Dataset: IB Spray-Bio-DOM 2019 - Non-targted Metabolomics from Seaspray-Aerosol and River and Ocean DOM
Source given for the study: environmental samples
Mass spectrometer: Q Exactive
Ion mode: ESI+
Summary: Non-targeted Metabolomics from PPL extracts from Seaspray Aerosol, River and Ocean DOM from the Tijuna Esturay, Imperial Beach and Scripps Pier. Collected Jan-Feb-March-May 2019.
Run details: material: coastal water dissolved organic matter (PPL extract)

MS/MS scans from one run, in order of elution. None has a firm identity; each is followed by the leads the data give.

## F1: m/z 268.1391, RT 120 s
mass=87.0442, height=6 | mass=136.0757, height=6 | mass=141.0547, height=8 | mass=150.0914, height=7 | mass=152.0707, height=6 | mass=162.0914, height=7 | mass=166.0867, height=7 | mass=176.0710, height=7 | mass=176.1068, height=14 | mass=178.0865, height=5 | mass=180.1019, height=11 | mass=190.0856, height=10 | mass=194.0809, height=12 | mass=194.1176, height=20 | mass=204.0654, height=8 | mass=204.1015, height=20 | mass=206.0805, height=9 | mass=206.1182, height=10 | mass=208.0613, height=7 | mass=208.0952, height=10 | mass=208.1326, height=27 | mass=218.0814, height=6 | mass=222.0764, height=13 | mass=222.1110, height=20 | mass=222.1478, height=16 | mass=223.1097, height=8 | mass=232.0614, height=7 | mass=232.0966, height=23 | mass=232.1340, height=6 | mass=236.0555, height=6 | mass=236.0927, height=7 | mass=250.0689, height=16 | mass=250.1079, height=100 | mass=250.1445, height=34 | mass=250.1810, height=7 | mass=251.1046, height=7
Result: Best ion formula, uncertain: C10H22NO7+. This spectrum alone may not be enough to confirm it.

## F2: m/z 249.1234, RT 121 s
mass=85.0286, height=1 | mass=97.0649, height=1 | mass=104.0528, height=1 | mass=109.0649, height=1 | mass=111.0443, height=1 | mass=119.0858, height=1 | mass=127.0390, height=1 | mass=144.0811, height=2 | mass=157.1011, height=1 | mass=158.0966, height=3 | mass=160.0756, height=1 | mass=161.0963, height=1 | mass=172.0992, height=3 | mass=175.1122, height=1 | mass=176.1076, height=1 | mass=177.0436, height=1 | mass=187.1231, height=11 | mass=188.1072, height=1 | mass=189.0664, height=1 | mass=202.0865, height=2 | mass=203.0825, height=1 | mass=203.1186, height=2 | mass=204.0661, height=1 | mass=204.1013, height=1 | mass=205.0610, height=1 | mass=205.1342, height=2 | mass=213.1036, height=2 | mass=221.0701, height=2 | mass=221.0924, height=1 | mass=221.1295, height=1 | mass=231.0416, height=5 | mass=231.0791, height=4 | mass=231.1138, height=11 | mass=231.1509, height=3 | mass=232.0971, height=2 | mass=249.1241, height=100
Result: Likely formula C13H16N2O3 ([M+H]+, ion C13H17N2O3+).
Fragment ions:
- 85.0286 = C4H5O2+
- 97.0649 = C6H9O+
- 109.0649 = C7H9O+
- 111.0443 = C6H7O2+
- 119.0858 = C9H11+
- 127.0390 = C6H7O3+
- 144.0811 = C10H10N+
- 157.1011 = C12H13+
- 158.0966 = C11H12N+
- 160.0756 = C10H10NO+
- 161.0963 = C11H13O+
- 172.0992 = C11H12N2+•
- 175.1122 = C12H15O+
- 176.1076 = C11H14NO+
- 187.1231 = C12H15N2+
- 188.1072 = C12H14NO+
- 189.0664 = C10H9N2O2+
- 202.0865 = C12H12NO2+
- 203.0825 = C11H11N2O2+
- 203.1186 = C12H15N2O+
- 204.0661 = C11H10NO3+
- 204.1013 = C12H14NO2+
- 205.0610 = C10H9N2O3+
- 205.1342 = C12H17N2O+
- 221.0924 = C11H13N2O3+
- 221.1295 = C12H17N2O2+
- 231.1138 = C13H15N2O2+
- 232.0971 = C13H14NO3+
- 249.1241 = precursor

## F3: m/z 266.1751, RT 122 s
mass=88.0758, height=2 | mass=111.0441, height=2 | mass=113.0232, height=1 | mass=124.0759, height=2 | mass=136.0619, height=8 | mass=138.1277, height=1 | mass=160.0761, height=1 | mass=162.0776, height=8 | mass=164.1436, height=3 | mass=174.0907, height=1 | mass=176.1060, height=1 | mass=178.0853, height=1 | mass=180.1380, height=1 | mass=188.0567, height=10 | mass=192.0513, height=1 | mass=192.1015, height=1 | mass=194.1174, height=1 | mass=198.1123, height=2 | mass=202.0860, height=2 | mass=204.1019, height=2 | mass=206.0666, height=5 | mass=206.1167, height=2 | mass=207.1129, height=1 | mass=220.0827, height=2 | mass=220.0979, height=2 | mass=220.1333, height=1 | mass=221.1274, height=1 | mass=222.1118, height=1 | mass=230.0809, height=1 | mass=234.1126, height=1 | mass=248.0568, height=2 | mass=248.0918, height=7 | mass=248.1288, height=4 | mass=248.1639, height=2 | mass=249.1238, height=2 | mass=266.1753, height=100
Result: Composition C15H24NO3+; not identified further. This scan alone may not settle the call.

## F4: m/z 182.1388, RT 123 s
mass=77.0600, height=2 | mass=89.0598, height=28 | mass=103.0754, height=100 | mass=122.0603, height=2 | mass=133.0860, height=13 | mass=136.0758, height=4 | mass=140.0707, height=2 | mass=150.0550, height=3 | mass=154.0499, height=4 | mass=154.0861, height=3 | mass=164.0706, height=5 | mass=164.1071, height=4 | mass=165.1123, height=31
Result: [M+NH4]+ of C7H16O4, probably Triethylene glycol monomethyl ether, COCCOCCOCCO. Class: Organooxygen compounds.
Fragment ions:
- 89.0598 = C4H9O2+
- 103.0754 = C5H11O2+ (piece *CCOCCOC)
- 133.0860 = C6H13O3+
- 165.1123 = C7H17O4+
Possible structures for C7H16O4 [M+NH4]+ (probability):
- 0.80 Triethylene glycol monomethyl ether, COCCOCCOCCO
- 0.20 not listed

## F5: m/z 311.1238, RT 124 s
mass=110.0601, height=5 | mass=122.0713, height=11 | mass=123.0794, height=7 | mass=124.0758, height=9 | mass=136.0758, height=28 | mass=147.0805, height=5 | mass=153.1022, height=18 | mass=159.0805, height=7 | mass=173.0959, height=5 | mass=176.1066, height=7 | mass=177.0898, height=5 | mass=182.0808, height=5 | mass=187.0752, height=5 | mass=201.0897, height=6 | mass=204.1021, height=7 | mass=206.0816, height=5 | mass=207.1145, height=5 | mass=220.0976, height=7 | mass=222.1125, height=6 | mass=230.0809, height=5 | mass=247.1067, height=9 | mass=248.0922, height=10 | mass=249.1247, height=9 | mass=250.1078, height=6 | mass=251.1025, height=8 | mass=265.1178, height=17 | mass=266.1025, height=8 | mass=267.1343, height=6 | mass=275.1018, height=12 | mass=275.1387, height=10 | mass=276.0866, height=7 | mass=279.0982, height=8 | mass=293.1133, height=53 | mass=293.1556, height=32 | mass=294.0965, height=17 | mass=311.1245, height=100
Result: Likely formula C14H18N2O6 ([M+H]+, ion C14H19N2O6+).
Fragment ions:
- 110.0601 = C6H8NO+
- 124.0758 = C7H10NO+
- 136.0758 = C8H10NO+
- 147.0805 = C10H11O+
- 153.1022 = C8H13N2O+
- 159.0805 = C11H11O+
- 173.0959 = C12H13O+
- 176.1066 = C11H14NO+
- 182.0808 = C9H12NO3+
- 187.0752 = C12H11O2+
- 204.1021 = C12H14NO2+
- 206.0816 = C11H12NO3+
- 220.0976 = C12H14NO3+
- 222.1125 = C12H16NO3+
- 230.0809 = C13H12NO3+
- 248.0922 = C13H14NO4+
- 250.1078 = C13H16NO4+
- 251.1025 = C12H15N2O4+
- 265.1178 = C13H17N2O4+
- 266.1025 = C13H16NO5+
- 267.1343 = C13H19N2O4+
- 275.1018 = C14H15N2O4+
- 276.0866 = C14H14NO5+
- 279.0982 = C13H15N2O5+
- 293.1133 = C14H17N2O5+
- 294.0965 = C14H16NO6+
- 311.1245 = precursor

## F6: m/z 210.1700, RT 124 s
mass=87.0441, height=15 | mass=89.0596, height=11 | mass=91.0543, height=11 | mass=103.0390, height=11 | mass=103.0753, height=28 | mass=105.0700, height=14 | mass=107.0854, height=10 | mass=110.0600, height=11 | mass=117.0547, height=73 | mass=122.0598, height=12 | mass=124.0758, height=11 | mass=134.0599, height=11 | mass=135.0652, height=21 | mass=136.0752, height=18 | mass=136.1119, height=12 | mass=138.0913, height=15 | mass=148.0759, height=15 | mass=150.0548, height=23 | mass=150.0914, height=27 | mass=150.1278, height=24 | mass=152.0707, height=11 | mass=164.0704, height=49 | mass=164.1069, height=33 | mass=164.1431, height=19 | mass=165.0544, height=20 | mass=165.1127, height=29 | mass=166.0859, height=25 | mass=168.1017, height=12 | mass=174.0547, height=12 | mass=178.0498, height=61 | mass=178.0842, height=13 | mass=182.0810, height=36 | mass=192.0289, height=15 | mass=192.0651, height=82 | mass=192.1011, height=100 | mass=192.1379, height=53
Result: Composition C9H24NO4+; not identified further. This scan alone may not settle the call.

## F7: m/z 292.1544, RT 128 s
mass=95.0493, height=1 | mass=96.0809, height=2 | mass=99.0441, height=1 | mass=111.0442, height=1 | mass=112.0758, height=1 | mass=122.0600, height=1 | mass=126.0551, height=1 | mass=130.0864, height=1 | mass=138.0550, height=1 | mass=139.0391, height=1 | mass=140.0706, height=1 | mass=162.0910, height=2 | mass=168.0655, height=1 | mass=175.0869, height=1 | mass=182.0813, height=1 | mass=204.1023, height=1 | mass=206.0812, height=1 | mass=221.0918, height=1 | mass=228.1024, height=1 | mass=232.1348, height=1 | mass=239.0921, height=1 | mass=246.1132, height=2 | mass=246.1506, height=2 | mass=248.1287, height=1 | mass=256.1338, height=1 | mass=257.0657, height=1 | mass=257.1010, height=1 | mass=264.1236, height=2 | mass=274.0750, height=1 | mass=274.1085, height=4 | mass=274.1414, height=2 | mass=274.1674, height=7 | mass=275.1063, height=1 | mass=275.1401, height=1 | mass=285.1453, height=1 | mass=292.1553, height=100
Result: Composition C16H22NO4+; not identified further. This scan alone may not settle the call.
Fragment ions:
- 95.0493 = C6H7O+
- 96.0809 = C6H10N+
- 99.0441 = C5H7O2+
- 111.0442 = C6H7O2+
- 112.0758 = C6H10NO+
- 122.0600 = C7H8NO+
- 126.0551 = C6H8NO2+
- 130.0864 = C6H12NO2+
- 138.0550 = C7H8NO2+
- 139.0391 = C7H7O3+
- 140.0706 = C7H10NO2+
- 162.0910 = C10H12NO+
- 168.0655 = C8H10NO3+
- 182.0813 = C9H12NO3+
- 204.1023 = C12H14NO2+
- 206.0812 = C11H12NO3+
- 228.1024 = C14H14NO2+
- 246.1132 = C14H16NO3+
- 248.1287 = C14H18NO3+
- 256.1338 = C16H18NO2+
- 264.1236 = C14H18NO4+
- 292.1553 = precursor
Possible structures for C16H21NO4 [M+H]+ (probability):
- 0.26 4-cyano-4-(3,4-dimethoxyphenyl)-5-methylhexanoic acid, COc1ccc(C(C#N)(CCC(=O)O)C(C)C)cc1OC
- 0.03 O=C1C=C2C(O)(CCCN3CCC4=CCC(O)CC423)CO1
- 0.71 not listed

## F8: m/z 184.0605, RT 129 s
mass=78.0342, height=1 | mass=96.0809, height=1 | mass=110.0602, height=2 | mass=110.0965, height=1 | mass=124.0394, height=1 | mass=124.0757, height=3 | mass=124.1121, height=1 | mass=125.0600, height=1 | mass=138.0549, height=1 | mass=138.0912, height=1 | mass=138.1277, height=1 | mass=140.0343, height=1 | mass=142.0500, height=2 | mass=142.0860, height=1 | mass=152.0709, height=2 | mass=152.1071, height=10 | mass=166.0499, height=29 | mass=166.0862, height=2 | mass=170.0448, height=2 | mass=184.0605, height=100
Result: Likely formula C8H9NO4 ([M+H]+, ion C8H10NO4+).
Fragment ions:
- 110.0602 = C6H8NO+
- 140.0343 = C6H6NO3+
- 142.0500 = C6H8NO3+
- 166.0499 = C8H8NO3+
- 170.0448 = C7H8NO4+
- 184.0605 = precursor

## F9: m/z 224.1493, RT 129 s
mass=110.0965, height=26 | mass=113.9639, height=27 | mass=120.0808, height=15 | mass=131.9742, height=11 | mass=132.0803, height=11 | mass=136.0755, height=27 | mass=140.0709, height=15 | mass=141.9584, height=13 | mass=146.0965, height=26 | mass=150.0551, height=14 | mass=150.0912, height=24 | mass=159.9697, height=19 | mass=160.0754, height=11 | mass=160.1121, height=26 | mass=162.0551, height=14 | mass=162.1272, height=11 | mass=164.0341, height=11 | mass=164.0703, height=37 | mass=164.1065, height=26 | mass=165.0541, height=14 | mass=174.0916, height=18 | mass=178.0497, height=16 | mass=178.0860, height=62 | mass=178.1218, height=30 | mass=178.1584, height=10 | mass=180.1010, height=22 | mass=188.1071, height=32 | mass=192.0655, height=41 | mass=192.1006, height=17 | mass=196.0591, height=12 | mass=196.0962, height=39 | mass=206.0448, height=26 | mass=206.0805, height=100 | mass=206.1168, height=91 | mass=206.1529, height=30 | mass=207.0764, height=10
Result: No formula scored well. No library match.

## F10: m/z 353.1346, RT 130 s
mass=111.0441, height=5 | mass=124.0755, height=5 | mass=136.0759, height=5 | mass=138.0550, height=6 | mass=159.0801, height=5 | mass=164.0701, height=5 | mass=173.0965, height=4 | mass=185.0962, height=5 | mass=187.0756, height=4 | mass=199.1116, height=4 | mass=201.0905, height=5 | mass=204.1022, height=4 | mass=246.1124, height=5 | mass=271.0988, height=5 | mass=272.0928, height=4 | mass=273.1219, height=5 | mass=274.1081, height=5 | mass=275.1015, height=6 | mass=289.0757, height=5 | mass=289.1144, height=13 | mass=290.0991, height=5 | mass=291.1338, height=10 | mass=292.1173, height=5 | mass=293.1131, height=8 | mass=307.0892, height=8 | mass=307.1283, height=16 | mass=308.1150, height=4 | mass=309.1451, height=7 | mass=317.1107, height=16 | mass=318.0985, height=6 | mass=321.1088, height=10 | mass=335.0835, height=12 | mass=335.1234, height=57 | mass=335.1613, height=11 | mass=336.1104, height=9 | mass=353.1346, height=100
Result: Best ion formula, uncertain: C16H21N2O7+.
Fragment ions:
- 111.0441 = C6H7O2+
- 124.0755 = C7H10NO+
- 136.0759 = C8H10NO+
- 138.0550 = C7H8NO2+
- 159.0801 = C11H11O+
- 164.0701 = C9H10NO2+
- 173.0965 = C12H13O+
- 185.0962 = C13H13O+
- 187.0756 = C12H11O2+
- 199.1116 = C14H15O+
- 201.0905 = C13H13O2+
- 204.1022 = C12H14NO2+
- 246.1124 = C14H16NO3+
- 272.0928 = C15H14NO4+
- 274.1081 = C15H16NO4+
- 291.1338 = C15H19N2O4+
- 292.1173 = C15H18NO5+
- 293.1131 = C14H17N2O5+
- 307.1283 = C15H19N2O5+
- 309.1451 = C15H21N2O5+
- 318.0985 = C16H16NO6+
- 321.1088 = C15H17N2O6+
- 335.1234 = C16H19N2O6+
- 353.1346 = precursor

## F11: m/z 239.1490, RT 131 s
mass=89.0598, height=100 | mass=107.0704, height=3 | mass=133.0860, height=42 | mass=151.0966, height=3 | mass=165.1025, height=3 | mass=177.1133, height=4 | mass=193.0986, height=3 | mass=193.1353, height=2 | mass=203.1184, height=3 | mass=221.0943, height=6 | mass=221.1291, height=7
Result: [M+H]+ of C10H22O6, probably pentaethylene glycol, OCCOCCOCCOCCOCCO.
Fragment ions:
- 89.0598 = C4H9O2+ (piece *CCOCCO)
- 133.0860 = C6H13O3+ (piece *CCOCCOCCO)
Possible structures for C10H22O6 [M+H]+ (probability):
- 0.78 pentaethylene glycol, OCCOCCOCCOCCOCCO
- 0.22 not listed

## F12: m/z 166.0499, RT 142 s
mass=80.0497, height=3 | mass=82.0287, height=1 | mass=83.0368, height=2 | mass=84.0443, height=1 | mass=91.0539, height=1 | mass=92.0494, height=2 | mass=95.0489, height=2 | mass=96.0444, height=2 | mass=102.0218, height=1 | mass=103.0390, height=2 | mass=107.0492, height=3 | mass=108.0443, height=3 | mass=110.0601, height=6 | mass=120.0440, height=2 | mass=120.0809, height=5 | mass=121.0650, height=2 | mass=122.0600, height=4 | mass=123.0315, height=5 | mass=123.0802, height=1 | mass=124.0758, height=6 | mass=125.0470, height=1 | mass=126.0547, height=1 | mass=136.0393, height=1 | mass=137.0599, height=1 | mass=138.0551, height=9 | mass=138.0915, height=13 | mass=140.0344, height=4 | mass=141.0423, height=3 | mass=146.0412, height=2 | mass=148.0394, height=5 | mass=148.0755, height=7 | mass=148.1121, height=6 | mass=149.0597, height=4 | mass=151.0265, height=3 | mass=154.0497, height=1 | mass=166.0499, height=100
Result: Best ion formula, uncertain: C8H8NO3+.
Fragment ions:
- 80.0497 = C5H6N+
- 82.0287 = C4H4NO+
- 84.0443 = C4H6NO+
- 91.0539 = C7H7+
- 92.0494 = C6H6N+
- 95.0489 = C6H7O+
- 96.0444 = C5H6NO+
- 107.0492 = C7H7O+
- 108.0443 = C6H6NO+
- 110.0601 = C6H8NO+
- 120.0440 = C7H6NO+
- 122.0600 = C7H8NO+
- 123.0315 = C6H5NO2+•
- 125.0470 = C6H7NO2+•
- 136.0393 = C7H6NO2+
- 138.0551 = C7H8NO2+
- 140.0344 = C6H6NO3+
- 141.0423 = C6H7NO3+•
- 148.0394 = C8H6NO2+
- 151.0265 = C7H5NO3+•
- 166.0499 = precursor

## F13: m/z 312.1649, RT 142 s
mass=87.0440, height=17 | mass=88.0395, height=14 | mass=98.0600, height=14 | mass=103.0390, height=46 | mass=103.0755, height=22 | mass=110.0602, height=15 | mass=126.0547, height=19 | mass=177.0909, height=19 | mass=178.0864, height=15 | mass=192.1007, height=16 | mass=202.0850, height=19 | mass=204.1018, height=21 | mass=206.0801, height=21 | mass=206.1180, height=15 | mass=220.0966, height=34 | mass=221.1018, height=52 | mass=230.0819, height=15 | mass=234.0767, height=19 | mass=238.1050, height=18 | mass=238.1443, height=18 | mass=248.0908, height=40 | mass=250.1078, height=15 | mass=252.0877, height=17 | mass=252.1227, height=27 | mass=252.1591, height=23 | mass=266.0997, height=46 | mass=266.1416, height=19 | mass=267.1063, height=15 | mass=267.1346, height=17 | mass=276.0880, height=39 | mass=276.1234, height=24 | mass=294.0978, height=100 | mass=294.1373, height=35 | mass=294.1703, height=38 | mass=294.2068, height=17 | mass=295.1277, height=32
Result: Best ion formula, uncertain: C12H26NO8+. This scan alone may not settle the call.

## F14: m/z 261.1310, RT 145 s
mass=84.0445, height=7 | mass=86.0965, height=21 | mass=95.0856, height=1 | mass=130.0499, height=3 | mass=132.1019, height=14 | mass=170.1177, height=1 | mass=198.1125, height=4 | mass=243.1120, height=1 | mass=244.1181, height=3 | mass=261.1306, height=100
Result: By mass alone: 170.1177 C9H16NO2+, 132.1019 C6H14NO2+, 86.0965 C5H12N+, 84.0445 C4H6NO+. No formula scored well. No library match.

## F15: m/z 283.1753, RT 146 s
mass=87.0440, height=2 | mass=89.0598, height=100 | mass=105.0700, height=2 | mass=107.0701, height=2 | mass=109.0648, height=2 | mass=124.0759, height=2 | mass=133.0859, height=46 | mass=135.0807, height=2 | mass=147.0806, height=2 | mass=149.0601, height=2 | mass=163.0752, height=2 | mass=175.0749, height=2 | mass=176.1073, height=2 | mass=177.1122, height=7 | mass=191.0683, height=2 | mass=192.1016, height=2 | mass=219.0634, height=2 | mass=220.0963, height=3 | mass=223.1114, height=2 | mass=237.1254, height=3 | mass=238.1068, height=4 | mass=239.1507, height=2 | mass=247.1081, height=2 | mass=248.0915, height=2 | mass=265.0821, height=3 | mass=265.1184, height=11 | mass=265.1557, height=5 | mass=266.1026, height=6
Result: Tentative formulas, best first: C12H27O7+ (score 0.63, explains 54%). The first would be C12H26O7 as [M+H]+. Under C12H27O7+: fragment formulas: 177.1122 C8H17O4+, 133.0859 C6H13O3+, 89.0598 C4H9O2+. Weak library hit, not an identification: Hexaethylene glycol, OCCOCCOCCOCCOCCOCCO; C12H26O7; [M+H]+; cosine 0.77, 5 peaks.

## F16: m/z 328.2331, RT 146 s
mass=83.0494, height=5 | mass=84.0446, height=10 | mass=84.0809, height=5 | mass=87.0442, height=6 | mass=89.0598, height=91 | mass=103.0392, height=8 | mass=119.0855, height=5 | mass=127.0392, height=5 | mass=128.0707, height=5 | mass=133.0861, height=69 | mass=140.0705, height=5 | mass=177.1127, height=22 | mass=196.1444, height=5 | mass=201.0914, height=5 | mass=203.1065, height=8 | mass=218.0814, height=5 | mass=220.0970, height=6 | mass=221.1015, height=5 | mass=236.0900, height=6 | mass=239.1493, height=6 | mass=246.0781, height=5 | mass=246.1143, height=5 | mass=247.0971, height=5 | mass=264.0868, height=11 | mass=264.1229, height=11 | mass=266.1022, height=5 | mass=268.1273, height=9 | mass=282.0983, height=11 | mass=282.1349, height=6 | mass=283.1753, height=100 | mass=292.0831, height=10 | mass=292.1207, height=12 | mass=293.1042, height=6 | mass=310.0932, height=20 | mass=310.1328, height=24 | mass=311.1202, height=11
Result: Best ion formula, uncertain: C14H34NO7+.
Fragment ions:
- 83.0494 = C5H7O+
- 87.0442 = C4H7O2+
- 89.0598 = C4H9O2+
- 103.0392 = C4H7O3+
- 119.0855 = C9H11+
- 127.0392 = C6H7O3+
- 133.0861 = C6H13O3+
- 177.1127 = C8H17O4+
- 239.1493 = C10H23O6+
- 283.1753 = C12H27O7+
Possible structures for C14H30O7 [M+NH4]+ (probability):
- 0.15 CCOCCOCCOCCOCCOCCOCCO
- 0.04 CCC(O)COCCOCCOCCOCCOCCO
- 0.81 not listed
